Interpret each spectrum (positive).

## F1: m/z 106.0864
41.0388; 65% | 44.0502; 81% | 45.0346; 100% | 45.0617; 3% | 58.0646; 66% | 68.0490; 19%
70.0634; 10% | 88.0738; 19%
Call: Composition C4H12NO2+; not identified further. Retention 14.5 min.
Assigned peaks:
m/z 41.0388 C3H5+ loss of CH7NO2
m/z 44.0502 C2H6N+ loss of C2H6O2
m/z 58.0646 C3H8N+ loss of CH4O2

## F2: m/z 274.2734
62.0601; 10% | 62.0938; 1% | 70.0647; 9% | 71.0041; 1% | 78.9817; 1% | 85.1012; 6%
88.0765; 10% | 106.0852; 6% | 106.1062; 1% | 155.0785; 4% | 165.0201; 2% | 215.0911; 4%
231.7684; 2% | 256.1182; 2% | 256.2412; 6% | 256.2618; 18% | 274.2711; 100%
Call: Losses from the precursor: H2O to 256.2618. Candidate ion formulas, none certain: C16H36NO2+ (57% of fragment height). The first would be C16H35NO2 as [M+H]+. If C16H36NO2+: fragments: 256.2618 C16H34NO+, 106.0852 C4H12NO2+, 88.0765 C4H10NO+, 85.1012 C6H13+, 70.0647 C4H8N+, 62.0601 C2H8NO+. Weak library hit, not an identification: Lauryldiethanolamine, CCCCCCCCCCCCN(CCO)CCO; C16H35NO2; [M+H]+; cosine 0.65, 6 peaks. Retention 14.5 min.

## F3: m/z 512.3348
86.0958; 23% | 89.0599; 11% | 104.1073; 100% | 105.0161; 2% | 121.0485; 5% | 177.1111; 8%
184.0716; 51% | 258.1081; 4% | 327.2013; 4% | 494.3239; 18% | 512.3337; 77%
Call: Tentatively the lipid LPC 16:0;O (C24H50NO8P, [M+H]+). Retention 14.6 min.
Assigned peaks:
m/z 86.0958 C5H12N+
m/z 89.0599 C4H9O2+
m/z 104.1073 C5H14NO+
m/z 121.0485 C4H9O4+
m/z 177.1111 C8H17O4+
m/z 494.3239 C24H49NO7P+ loss of H2O
m/z 512.3337 C24H51NO8P+ (precursor)

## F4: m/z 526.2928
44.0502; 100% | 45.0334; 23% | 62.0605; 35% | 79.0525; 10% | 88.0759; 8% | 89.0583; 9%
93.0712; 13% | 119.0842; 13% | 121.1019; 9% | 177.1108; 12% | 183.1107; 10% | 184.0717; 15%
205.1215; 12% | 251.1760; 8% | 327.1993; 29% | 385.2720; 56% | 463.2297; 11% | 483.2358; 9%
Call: Tentative composition C27H45NO7P+. Retention 14.8 min.
Assigned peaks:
m/z 44.0502 C2H6N+
m/z 45.0334 C2H5O+
m/z 62.0605 C2H8NO+
m/z 88.0759 C4H10NO+
m/z 121.1019 C9H13+
m/z 184.0717 C9H12O4+•
m/z 205.1215 C13H17O2+
m/z 251.1760 C12H28O3P+
m/z 327.1993 C24H25N+•

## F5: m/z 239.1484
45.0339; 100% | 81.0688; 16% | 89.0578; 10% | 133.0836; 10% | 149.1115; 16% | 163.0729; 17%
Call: Tentatively pentaethylene glycol, OCCOCCOCCOCCOCCO (C10H22O6, [M+H]+). Class: Organooxygen compounds. This scan alone may not settle the call. Retention 14.9 min.
Assigned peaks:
m/z 45.0339 C2H5O+
Chance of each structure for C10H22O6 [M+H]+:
pentaethylene glycol, OCCOCCOCCOCCOCCO 61%
not listed 39%

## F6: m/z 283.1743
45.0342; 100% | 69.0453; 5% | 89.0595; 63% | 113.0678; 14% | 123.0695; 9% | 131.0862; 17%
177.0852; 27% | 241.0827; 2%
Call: Tentatively Hexaethylene glycol, OCCOCCOCCOCCOCCOCCO (C12H26O7, [M+H]+). Class: Organooxygen compounds. Retention 14.9 min.
Assigned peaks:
m/z 45.0342 C2H5O+
m/z 89.0595 C4H9O2+
m/z 131.0862 C10H11+
Chance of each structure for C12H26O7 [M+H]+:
Hexaethylene glycol, OCCOCCOCCOCCOCCOCCO 67%
not listed 33%

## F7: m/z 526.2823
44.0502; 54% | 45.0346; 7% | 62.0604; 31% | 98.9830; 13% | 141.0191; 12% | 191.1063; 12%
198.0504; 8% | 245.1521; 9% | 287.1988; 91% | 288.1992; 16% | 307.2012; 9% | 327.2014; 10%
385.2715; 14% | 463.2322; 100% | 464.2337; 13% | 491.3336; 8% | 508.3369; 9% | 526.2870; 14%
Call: Low-mass fragments fit 62.0604 C2H8NO+, 44.0502 C2H6N+. Retention 15.0 min.

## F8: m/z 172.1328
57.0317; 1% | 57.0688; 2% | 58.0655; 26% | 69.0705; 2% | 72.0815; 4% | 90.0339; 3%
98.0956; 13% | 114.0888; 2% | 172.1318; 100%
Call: Tentative composition C9H18NO2+. The call may need more than this one scan. Retention 15.0 min.
Assigned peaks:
m/z 57.0688 C4H9+
m/z 58.0655 C3H8N+
m/z 69.0705 C5H9+
m/z 72.0815 C4H10N+
m/z 98.0956 C6H12N+ loss of C3H6O2
m/z 172.1318 C9H18NO2+ (precursor)

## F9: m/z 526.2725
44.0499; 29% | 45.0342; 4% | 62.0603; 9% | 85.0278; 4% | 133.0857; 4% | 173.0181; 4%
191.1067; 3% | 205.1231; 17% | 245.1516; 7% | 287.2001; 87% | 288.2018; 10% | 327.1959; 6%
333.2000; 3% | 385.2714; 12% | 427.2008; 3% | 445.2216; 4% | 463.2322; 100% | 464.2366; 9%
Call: Low-mass fragments fit 62.0603 C2H8NO+, 44.0499 C2H6N+. Retention 15.1 min.

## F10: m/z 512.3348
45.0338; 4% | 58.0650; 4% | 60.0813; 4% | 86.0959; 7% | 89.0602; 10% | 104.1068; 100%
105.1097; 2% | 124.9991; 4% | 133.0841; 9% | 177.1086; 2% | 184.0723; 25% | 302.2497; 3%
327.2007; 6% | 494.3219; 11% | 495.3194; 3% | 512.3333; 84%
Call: Tentatively the lipid LPC 16:0;O (C24H50NO8P, [M+H]+). This ion alone may not settle the call. Retention 15.2 min.
Assigned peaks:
m/z 45.0338 C2H5O+
m/z 58.0650 C3H8N+
m/z 60.0813 C3H10N+
m/z 86.0959 C5H12N+
m/z 89.0602 C4H9O2+
m/z 104.1068 C5H14NO+
m/z 124.9991 C2H6O4P+
m/z 184.0723 C5H15NO4P+
m/z 494.3219 C24H49NO7P+ loss of H2O
m/z 512.3333 C24H51NO8P+ (precursor)

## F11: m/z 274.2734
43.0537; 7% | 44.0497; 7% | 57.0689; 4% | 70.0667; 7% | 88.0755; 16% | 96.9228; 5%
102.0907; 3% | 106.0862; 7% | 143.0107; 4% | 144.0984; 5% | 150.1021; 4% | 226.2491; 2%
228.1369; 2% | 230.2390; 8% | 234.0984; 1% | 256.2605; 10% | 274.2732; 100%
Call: [M+H]+ of C16H35NO2; a weak lead is Lauryldiethanolamine, CCCCCCCCCCCCN(CCO)CCO or something close to it. Retention 15.2 min.

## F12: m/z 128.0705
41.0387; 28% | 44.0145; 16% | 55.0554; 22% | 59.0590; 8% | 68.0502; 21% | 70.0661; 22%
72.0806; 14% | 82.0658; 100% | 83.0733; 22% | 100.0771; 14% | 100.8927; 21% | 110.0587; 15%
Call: Likely formula C6H9NO2 ([M+H]+, ion C6H10NO2+). Retention 15.3 min.
Assigned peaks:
m/z 41.0387 C3H5+ loss of C3H5NO2
m/z 68.0502 C4H6N+ loss of C2H4O2
m/z 72.0806 C4H10N+ loss of C2O2
m/z 82.0658 C5H8N+ loss of CH2O2

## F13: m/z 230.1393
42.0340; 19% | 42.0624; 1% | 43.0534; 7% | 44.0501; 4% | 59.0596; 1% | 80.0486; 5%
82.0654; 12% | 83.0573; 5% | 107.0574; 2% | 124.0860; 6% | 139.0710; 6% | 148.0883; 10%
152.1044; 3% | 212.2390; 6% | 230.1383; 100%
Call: Likely formula C12H15N5 ([M+H]+, ion C12H16N5+). Class: Diazines. This scan alone may not settle the call. Retention 15.3 min.
Assigned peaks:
m/z 42.0340 C2H4N+
m/z 43.0534 C3H7+
m/z 44.0501 C2H6N+
m/z 59.0596 C2H7N2+
m/z 80.0486 C5H6N+
m/z 82.0654 C5H8N+
m/z 124.0860 C6H10N3+
m/z 230.1383 C12H16N5+ (precursor)
Chance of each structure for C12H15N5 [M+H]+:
Cc1cc(Nc2cc(C)nc(C)n2)nc(C)n1 17%
Cc1cc(C)nc(Nc2nc(C)cc(C)n2)n1 15%
not listed 68%

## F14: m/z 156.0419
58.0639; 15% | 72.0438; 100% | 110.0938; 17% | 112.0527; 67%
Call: Tentative composition C3H11NO4P+. Retention 15.5 min.
Assigned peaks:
m/z 72.0438 C3H6NO+ loss of H5O3P
Chance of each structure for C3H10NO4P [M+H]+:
2-aminopropyl dihydrogen phosphate, CC(N)COP(=O)(O)O (in silico) 10%
2-aminoethoxy(hydroxymethyl)phosphinic acid, NCCOP(=O)(O)CO 4%
N-Methylethanolamine phosphate, CNCCOP(=O)(O)O 3%
not listed 83%

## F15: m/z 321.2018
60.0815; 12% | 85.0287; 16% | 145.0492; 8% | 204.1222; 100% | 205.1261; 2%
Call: Tentative composition C14H29N2O6+. Retention 15.8 min.
Assigned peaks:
m/z 60.0815 C3H10N+
m/z 85.0287 C4H5O2+
m/z 145.0492 C6H9O4+
m/z 204.1222 C9H18NO4+

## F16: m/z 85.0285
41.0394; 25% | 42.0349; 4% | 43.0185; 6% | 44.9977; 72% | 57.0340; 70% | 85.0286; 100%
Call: Tentative composition C4H5O2+. May be an in-source fragment. Retention 15.8 min.
Assigned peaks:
m/z 41.0394 C3H5+ loss of CO2
m/z 43.0185 C2H3O+ loss of C2H2O
m/z 44.9977 CHO2+ loss of C3H4
m/z 57.0340 C3H5O+ loss of CO
m/z 85.0286 C4H5O2+ (precursor)

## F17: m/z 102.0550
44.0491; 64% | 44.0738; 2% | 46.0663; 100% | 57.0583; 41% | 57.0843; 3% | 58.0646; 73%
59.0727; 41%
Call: Likely formula C4H7NO2 ([M+H]+, ion C4H8NO2+). Retention 16.0 min.

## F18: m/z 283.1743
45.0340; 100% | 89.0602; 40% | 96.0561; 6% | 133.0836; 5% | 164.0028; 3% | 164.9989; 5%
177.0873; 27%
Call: Tentatively Hexaethylene glycol, OCCOCCOCCOCCOCCOCCO (C12H26O7, [M+H]+). Class: Organooxygen compounds. Retention 16.1 min.
Assigned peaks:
m/z 45.0340 C2H5O+
m/z 89.0602 C4H9O2+
Chance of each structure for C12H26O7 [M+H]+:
Hexaethylene glycol, OCCOCCOCCOCCOCCOCCO 69%
not listed 31%

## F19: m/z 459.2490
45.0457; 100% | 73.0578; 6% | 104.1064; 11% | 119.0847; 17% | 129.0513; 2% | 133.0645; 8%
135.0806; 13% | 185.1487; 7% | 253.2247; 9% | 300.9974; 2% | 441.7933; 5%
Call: Tentative composition C21H41NaO7P+. This ion alone may not settle the call. Much of the strong signal is not assigned to this ion. Retention 16.2 min.

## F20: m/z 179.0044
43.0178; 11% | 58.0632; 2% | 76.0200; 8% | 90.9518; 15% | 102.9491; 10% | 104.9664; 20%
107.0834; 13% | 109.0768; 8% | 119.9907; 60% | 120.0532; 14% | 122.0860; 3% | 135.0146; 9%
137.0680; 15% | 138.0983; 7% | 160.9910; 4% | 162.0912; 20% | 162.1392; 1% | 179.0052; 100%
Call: Losses from the precursor: CO2 to 135.0146. Low-mass fragments fit 43.0178 C2H3O+. Retention 16.3 min.

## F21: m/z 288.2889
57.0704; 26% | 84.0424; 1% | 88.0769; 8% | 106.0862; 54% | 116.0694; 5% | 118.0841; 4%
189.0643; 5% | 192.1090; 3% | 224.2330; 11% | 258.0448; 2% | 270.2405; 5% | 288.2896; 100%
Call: Composition C17H38NO2+; not identified further. This scan alone may not settle the call. Retention 16.4 min.
Assigned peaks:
m/z 57.0704 C4H9+
m/z 106.0862 C4H12NO2+
m/z 288.2896 C17H38NO2+ (precursor)
Chance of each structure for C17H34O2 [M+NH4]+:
FA 17:0, CCCCCCCCCCCCCCCCC(=O)O 30%
Methyl hexadecanoate, CCCCCCCCCCCCCCCC(=O)OC 11%
not listed 59%

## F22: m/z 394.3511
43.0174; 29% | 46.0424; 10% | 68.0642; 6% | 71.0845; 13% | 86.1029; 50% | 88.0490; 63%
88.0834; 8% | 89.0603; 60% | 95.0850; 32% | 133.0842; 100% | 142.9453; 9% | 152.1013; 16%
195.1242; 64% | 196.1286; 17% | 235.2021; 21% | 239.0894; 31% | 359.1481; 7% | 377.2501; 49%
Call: Low-mass fragments fit 95.0850 C7H11+, 89.0603 C4H9O2+, 71.0845 C5H11+, 43.0174 C2H3O+. Often a marker: 89.0603 (polyethylene glycol unit); isomers are possible. Retention 16.4 min.

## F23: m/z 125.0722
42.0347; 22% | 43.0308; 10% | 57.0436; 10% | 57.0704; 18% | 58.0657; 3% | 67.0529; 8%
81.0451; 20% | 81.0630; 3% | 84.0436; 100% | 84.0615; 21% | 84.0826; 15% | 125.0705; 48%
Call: Tentative composition C6H9N2O+. Retention 16.5 min.
Assigned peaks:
m/z 42.0347 C2H4N+ loss of C4H5NO
m/z 57.0704 C4H9+ loss of C2N2O
m/z 81.0451 C4H5N2+ loss of C2H4O
m/z 84.0436 C4H6NO+ loss of C2H3N
m/z 125.0705 C6H9N2O+ (precursor)

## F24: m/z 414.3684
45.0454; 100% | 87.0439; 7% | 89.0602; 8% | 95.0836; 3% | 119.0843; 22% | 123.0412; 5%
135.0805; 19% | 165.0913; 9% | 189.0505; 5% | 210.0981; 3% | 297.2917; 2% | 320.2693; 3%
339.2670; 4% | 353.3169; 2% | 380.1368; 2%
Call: Candidate ion formulas, none certain: C23H48N3O3+ (55% of fragment height). The first would be C23H47N3O3 as [M+H]+. If C23H48N3O3+: peaks explained: 165.0913 C10H13O2+, 135.0805 C9H11O+, 87.0439 C4H7O2+. Retention 16.5 min.

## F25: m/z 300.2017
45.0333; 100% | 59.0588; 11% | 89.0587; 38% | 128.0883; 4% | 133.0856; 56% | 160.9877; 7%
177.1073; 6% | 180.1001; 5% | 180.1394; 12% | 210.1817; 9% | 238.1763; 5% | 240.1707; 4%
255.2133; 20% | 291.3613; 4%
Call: [M+NH4]+ of C12H26O7, probably Hexaethylene glycol, OCCOCCOCCOCCOCCOCCO. Retention 16.5 min.
Assigned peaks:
m/z 45.0333 C2H5O+
m/z 89.0587 C4H9O2+ (piece *CCOCCO)
m/z 133.0856 C6H13O3+ (piece *CCOCCOCCO)
Chance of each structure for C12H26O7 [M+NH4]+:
Hexaethylene glycol, OCCOCCOCCOCCOCCOCCO 87%
not listed 13%

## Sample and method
Organism or sample type: Homo sapiens
Mass spectrometer: 6545 Q-TOF LC/MS
Dose: 5 uL injection
Title: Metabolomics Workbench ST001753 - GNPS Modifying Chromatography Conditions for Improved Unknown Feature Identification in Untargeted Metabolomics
